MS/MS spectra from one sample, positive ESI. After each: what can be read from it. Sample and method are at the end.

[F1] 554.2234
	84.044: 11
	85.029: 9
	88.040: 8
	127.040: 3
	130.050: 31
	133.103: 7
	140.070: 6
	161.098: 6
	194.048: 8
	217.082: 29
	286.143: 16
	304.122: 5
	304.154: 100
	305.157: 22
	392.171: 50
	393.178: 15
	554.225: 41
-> Mass differences fit C6H10O5 to 392.171. By mass alone: 130.050 C5H8NO3+, 88.040 C3H6NO2+, 85.029 C4H5O2+, 84.044 C4H6NO+. No confident formula. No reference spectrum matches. RT 2.2 min.

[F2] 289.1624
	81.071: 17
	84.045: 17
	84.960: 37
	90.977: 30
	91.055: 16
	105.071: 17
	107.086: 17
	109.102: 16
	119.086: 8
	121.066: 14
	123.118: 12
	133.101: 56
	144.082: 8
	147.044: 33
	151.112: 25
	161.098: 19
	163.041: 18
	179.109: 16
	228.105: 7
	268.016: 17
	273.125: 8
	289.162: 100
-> Best ion formula, uncertain: C12H26NaO6+. Another ion of the same compound would help confirm this. RT 2.3 min.

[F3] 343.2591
	86.097: 12 C5H12N+
	112.077: 10
	135.045: 5
	142.051: 6
	145.030: 8
	147.044: 11 C9H7O2+
	159.079: 7
	163.039: 100 C9H7O3+
	164.045: 7
	185.167: 7
	204.140: 4
	236.165: 24
	238.184: 6
	268.191: 17 C15H26NO3+
	278.180: 6
	293.222: 57 C17H29N2O2+
	294.225: 15
	295.205: 6
	298.023: 10
	300.216: 16 C16H30NO4+
	311.238: 7
	313.217: 6
-> Best ion formula, uncertain: C18H35N2O4+. Confidence 0.57. RT 2.4 min.

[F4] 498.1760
	85.029: 2 C4H5O2+
	86.097: 1
	163.114: 2
	181.124: 1
	184.073: 4 C10H11NNaO+
	227.131: 2
	251.023: 3
	269.033: 4
	283.154: 11 C15H23O5+
	284.161: 2 C16H23NNaO2+
	293.033: 5
	301.164: 4 C15H25O6+
	311.044: 3
	336.120: 29 C18H19NNaO4+
	337.124: 8
	337.161: 1
	453.107: 6
	471.126: 2
	498.173: 100 precursor
-> C24H29NNaO9+; most likely C24H29NO9 as [M+Na]+. No structure assigned. A better scan would help confirm this. Confidence 0.77. RT 2.4 min.
Structure candidates for C24H29NO9 [M+Na]+, most likely first: COc1cc(C=CC(=O)NCCc2ccc(O)cc2)ccc1OC1OC(CO)C(O)C(O)C1O, p=0.05; COc1cc2c(cc1OC1OC(CO)C(O)C(O)C1O)CCN1C(=O)C=C3C=CC(OC)CC321, p=0.05; none of these, p=0.90

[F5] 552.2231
	84.045: 13 C4H6NO+
	85.011: 12 C4H5S+
	86.007: 10 C3H4NS+
	86.990: 18 C3H3OS+
	102.037: 12 C4H8NS+
	102.055: 11 C4H8NO2+
	112.022: 17 C5H6NS+
	116.018: 9
	130.032: 12 C5H8NOS+
	130.050: 19 C5H8NO3+
	130.123: 16 C7H16NO+
	142.032: 29 C6H8NOS+
	143.027: 26 C5H7N2OS+
	171.022: 9
	179.051: 8
	189.033: 100
	190.037: 10
	196.043: 10 C9H10NO2S+
	205.064: 11
	215.048: 46
	233.059: 10
	287.069: 12
-> Best ion formula, uncertain: C22H38N3O11S+. Confidence 0.56. RT 2.6 min.

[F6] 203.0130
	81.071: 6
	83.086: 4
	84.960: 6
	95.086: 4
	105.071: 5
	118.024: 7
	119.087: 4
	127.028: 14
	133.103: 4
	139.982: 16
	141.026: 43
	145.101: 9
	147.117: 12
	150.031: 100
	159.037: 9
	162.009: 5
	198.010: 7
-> No confident formula. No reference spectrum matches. RT 2.6 min.

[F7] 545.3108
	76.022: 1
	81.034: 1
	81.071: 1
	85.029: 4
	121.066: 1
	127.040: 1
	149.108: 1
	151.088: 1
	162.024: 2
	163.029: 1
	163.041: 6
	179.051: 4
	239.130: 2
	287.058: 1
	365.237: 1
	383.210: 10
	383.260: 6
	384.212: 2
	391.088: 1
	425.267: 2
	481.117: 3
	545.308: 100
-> Mass differences fit C6H10O5 to 383.260. By mass alone: 127.040 C6H7O3+, 85.029 C4H5O2+, 81.071 C6H9+, 81.034 C5H5O+. No confident formula. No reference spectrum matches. RT 2.6 min.

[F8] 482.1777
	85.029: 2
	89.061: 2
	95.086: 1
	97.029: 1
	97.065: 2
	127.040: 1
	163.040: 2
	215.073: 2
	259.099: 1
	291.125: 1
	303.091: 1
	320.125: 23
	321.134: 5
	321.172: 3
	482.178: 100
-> Mass differences fit C6H10O5 to 320.125. By mass alone: 97.065 C6H9O+, 89.061 C4H9O2+, 85.029 C4H5O2+. Ranked ion formulas (unconfirmed): C24H29NNaO8+ 0.09. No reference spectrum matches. RT 2.9 min.

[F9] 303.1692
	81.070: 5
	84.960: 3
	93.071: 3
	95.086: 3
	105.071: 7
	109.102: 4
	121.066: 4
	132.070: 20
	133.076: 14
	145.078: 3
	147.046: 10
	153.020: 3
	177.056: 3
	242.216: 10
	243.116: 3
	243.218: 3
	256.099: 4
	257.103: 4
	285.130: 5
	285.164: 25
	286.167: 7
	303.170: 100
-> Best ion formula, uncertain: C17H23N2O3+. This spectrum alone may not be enough to confirm it. RT 2.9 min.

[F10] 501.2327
	85.029: 17 C4H5O2+
	121.066: 5 C8H9O+
	127.041: 13
	140.070: 14
	145.029: 19 C9H5O2+
	145.103: 6
	146.034: 12 C7H7NaO2+•
	147.044: 39 C9H7O2+
	163.040: 34 C9H7O3+
	166.087: 20
	177.055: 100 C10H9O3+
	178.058: 54
	179.062: 11
	180.067: 7
	194.083: 9
	201.166: 5
	329.072: 14
	357.061: 29
	363.090: 82
	364.098: 11
	365.106: 31
	501.232: 73 precursor
-> C22H38NaO11+; most likely C22H38O11 as [M+Na]+. No structure assigned. Another ion of the same compound would help confirm this. Confidence 0.88. RT 3.0 min.

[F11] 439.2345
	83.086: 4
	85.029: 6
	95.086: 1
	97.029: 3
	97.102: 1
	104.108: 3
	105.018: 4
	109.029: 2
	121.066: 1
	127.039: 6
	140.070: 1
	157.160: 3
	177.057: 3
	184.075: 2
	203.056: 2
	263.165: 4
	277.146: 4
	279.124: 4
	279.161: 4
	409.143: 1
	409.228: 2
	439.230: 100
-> By mass alone: 105.018 C3H5O4+, 104.108 C5H14NO+, 97.102 C7H13+, 97.029 C5H5O2+, 95.086 C7H11+, 85.029 C4H5O2+, 83.086 C6H11+. Commonly read as 104.108 (choline), though other structures fit. No confident formula. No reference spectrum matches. RT 3.0 min.

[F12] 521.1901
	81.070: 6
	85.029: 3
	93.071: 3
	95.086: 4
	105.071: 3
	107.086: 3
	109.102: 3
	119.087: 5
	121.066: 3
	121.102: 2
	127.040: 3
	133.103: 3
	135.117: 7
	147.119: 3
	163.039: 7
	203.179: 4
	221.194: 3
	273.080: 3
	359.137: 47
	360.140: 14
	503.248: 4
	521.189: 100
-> Mass differences fit C6H10O5 to 359.137. By mass alone: 135.117 C10H15+, 107.086 C8H11+, 95.086 C7H11+, 93.071 C7H9+, 85.029 C4H5O2+, 81.070 C6H9+. No confident formula. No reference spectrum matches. RT 3.0 min.

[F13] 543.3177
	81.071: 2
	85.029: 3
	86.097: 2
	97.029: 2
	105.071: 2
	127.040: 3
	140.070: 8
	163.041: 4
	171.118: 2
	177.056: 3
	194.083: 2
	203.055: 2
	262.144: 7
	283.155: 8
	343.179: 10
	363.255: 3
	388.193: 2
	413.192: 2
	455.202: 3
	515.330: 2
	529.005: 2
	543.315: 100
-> Mass differences fit C6H12O6 to 363.255. By mass alone: 105.071 C8H9+, 97.029 C5H5O2+, 86.097 C5H12N+, 85.029 C4H5O2+, 81.071 C6H9+. Commonly read as 86.097 (leucine or isoleucine immonium), though other structures fit. No confident formula. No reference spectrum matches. RT 3.0 min.

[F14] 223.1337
	91.054: 12 C7H7+
	93.070: 26 C7H9+
	103.075: 19 C5H11O2+
	107.087: 11 C8H11+
	113.964: 40
	119.051: 11
	121.065: 13 C8H9O+
	121.101: 28
	125.060: 36 C7H9O2+
	131.974: 15
	141.959: 31
	145.101: 12 C11H13+
	155.977: 40
	159.969: 40
	163.112: 100 C11H15O+
	164.115: 14
	165.055: 14 C9H9O3+
	167.070: 56 C9H11O3+
	177.956: 27
	199.997: 11
	200.972: 29
	223.136: 11
-> C13H19O3+; most likely C13H18O3 as [M+H]+. No structure assigned. Confidence 0.75. RT 3.2 min.

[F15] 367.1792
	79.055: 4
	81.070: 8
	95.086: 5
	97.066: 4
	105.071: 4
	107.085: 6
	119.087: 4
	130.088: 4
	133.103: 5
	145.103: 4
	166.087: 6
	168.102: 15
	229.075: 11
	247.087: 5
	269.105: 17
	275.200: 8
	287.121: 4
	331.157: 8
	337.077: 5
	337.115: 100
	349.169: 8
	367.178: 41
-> By mass alone: 107.085 C8H11+, 81.070 C6H9+. No confident formula. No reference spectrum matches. RT 3.6 min.

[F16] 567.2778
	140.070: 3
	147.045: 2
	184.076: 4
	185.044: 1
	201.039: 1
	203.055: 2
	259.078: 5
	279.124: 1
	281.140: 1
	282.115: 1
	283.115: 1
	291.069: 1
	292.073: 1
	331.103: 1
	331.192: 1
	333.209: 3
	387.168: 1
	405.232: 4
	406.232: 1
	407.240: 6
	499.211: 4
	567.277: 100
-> No confident formula. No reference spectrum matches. RT 3.6 min.

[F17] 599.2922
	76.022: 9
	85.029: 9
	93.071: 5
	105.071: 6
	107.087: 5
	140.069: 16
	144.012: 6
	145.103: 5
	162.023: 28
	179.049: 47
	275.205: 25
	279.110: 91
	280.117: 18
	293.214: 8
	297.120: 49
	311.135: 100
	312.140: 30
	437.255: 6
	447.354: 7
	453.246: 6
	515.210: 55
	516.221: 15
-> By mass alone: 105.071 C8H9+, 85.029 C4H5O2+. No confident formula. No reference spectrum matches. RT 3.7 min.

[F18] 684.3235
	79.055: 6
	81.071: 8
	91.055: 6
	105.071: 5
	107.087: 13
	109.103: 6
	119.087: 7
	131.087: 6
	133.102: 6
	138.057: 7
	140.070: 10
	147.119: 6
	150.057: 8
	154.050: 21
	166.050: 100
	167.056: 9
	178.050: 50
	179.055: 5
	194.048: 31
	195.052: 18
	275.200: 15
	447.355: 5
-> By mass alone: 91.055 C7H7+, 81.071 C6H9+, 79.055 C6H7+. No confident formula. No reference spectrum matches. RT 3.7 min.

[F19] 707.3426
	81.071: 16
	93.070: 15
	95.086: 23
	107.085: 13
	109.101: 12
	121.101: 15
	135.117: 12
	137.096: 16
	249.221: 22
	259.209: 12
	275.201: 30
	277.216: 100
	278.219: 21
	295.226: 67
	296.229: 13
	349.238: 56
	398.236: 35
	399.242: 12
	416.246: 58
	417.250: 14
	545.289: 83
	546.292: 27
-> Mass differences fit C6H10O5 to 545.289. By mass alone: 137.096 C9H13O+, 135.117 C10H15+, 109.101 C8H13+, 107.085 C8H11+, 95.086 C7H11+, 93.070 C7H9+, 81.071 C6H9+. No confident formula. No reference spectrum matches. RT 3.7 min.

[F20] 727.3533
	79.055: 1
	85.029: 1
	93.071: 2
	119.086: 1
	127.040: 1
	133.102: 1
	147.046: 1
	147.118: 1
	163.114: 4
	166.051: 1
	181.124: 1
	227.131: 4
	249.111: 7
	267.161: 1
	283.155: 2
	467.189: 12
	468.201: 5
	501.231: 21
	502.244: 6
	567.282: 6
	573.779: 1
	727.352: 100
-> By mass alone: 119.086 C9H11+, 93.071 C7H9+, 85.029 C4H5O2+, 79.055 C6H7+. No confident formula. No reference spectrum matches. RT 3.9 min.

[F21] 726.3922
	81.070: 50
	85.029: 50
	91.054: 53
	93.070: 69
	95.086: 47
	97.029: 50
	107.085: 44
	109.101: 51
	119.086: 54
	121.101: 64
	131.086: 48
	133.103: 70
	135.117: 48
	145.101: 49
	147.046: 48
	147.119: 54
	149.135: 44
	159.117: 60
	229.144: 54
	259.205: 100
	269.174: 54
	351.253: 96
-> By mass alone: 159.117 C12H15+, 145.101 C11H13+, 135.117 C10H15+, 131.086 C10H11+, 119.086 C9H11+, 109.101 C8H13+, 107.085 C8H11+, 95.086 C7H11+, 93.070 C7H9+, 91.054 C7H7+, 85.029 C4H5O2+, 81.070 C6H9+. Commonly read as 91.054 (benzyl or tropylium), though other structures fit. No confident formula. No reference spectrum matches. RT 4.1 min.

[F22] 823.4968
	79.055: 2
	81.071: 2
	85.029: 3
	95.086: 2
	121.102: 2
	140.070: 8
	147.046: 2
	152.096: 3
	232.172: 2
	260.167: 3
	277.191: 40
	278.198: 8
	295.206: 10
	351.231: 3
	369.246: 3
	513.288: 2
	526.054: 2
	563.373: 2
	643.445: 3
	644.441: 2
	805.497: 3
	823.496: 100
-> By mass alone: 95.086 C7H11+, 85.029 C4H5O2+, 81.071 C6H9+. No confident formula. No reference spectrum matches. RT 4.1 min.

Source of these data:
Organism or sample type: Zea mays with Bacillus subtilis
Acquired on: Q-Exactive
Preparation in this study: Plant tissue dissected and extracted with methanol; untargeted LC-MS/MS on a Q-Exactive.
Material: corn plant tissue
Extract: methanol
Treatment: Bacillus subtilis inoculation
Data set: Corn-Bacillus Interaction V
